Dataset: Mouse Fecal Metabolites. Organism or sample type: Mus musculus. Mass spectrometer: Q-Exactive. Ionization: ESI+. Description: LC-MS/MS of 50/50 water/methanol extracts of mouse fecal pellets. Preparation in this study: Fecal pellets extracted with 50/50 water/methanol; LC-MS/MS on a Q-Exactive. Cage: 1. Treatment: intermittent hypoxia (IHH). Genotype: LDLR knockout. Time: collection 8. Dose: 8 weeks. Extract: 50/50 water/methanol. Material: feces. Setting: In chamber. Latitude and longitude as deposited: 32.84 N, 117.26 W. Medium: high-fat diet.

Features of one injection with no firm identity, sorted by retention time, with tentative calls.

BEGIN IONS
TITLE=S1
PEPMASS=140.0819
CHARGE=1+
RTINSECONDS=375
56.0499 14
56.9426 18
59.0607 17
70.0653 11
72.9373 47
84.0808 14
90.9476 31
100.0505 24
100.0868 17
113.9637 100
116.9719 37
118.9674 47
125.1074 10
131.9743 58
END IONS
Best ion formula, uncertain: C6H10N3O+. Some main peaks are unassigned, so the spectrum may be mixed.

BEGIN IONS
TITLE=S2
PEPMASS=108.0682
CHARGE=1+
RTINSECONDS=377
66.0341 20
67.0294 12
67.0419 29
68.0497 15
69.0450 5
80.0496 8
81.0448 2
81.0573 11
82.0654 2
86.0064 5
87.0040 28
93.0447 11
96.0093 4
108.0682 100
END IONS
Mass differences fit HCN to 81.0573. Fragments with one fitting formula: 93.0447 C5H5N2+, 81.0448 C4H5N2+, 80.0496 C5H6N+, 69.0450 C3H5N2+, 68.0497 C4H6N+, 67.0294 C3H3N2+, 66.0341 C4H4N+. No confident formula. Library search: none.

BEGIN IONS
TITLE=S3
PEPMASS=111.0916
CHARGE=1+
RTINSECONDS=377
68.0498 12 C4H6N+ (C2H5N lost)
69.0450 14 C3H5N2+ (C3H6 lost)
70.0527 17
70.0653 45 C4H8N+ (C2H3N lost)
71.0606 18 C3H7N2+ (C3H4 lost)
83.0604 34 C4H7N2+ (C2H4 lost)
85.0760 9 C4H9N2+ (C2H2 lost)
87.0040 31
88.0042 48
89.0019 24
95.0603 11 C5H7N2+ (CH4 lost)
97.0095 34
98.0071 18
111.0917 100 precursor
END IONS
Ion formula C6H11N2+; adduct and structure open.

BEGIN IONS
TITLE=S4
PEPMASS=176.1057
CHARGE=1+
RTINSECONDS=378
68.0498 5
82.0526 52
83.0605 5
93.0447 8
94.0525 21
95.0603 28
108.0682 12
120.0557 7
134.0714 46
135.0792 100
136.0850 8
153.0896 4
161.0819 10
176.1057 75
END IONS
Best ion formula, uncertain: C11H14NO+. This spectrum alone may not be enough to confirm it.

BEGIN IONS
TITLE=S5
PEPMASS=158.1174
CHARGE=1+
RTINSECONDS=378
56.0499 21 C3H6N+
66.0341 14 C4H4N+ (C4H12O2 lost)
69.0701 12 C5H9+ (C3H7NO2 lost)
86.0964 47 C5H12N+ (C3H4O2 lost)
87.0553 13
102.0549 19 C4H8NO2+ (C4H8 lost)
112.1121 100 C7H14N+ (CH2O2 lost)
113.1154 9
118.0400 10
120.0556 12
133.0636 15
136.0506 11
138.0664 10
158.1174 15 precursor
END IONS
Ion C8H16NO2+, likely [M+H]+ of C8H15NO2; structure open.
Chance of each structure for C8H15NO2 [M+H]+: 2-methyl-4-(2-methylpropyl)-1,3-oxazolidin-5-one, CC(C)CC1NC(C)OC1=O: 0.19 | none of these: 0.81

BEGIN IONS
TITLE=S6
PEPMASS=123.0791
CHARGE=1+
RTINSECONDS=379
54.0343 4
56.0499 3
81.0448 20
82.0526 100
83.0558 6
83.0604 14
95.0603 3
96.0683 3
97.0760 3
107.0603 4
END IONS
Fragments with one fitting formula: 83.0604 C4H7N2+, 81.0448 C4H5N2+. No confident formula. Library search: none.

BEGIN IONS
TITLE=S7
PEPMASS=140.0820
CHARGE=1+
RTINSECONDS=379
58.0291 12 C2H4NO+ (C4H6N2 lost)
71.0606 5 C3H7N2+ (C3H3NO lost)
72.9373 10
90.9476 8
95.0603 9 C5H7N2+ (CH3NO lost)
97.0760 7 C5H9N2+ (HNCO lost)
98.0712 100 C4H8N3+ (C2H2O lost)
99.0552 17 C4H7N2O+ (C2H3N lost)
113.9637 25
116.9719 45
118.9674 11
122.0713 58 C6H8N3+ (H2O lost)
131.9743 14
140.0819 48 precursor
END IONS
Ion C6H10N3O+, likely [M+H]+ of C6H9N3O; structure open.

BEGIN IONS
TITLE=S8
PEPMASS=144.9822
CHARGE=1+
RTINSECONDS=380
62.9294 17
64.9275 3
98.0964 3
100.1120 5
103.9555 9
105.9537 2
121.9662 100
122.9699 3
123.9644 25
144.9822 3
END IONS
Reads as inorganic or metal-containing ion.
